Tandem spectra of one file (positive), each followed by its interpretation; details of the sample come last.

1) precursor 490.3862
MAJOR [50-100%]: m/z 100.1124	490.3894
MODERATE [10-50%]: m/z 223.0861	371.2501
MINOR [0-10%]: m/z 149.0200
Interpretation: Ion C30H52NO4+, likely [M+H]+ of C30H51NO4; structure open. This scan alone may not settle the call. Estimated probability 0.88. Elutes at 7.9 min.
Assigned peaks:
- 100.1124 C6H14N+
- 490.3894 C30H52NO4+ (precursor)

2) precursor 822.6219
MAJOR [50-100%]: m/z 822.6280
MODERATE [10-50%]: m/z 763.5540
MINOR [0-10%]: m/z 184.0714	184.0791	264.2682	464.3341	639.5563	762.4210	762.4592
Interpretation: Best ion formula, uncertain: C46H89KNO8+. Another ion of the same compound would help confirm this. Elutes at 7.9 min.

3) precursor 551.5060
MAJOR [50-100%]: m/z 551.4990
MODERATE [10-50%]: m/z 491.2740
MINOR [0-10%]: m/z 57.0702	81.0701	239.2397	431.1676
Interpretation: Best ion formula, uncertain: C35H67O4+. This scan alone may not settle the call. Elutes at 8.0 min.

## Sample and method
Sample metadata: run type: pooled QC
Data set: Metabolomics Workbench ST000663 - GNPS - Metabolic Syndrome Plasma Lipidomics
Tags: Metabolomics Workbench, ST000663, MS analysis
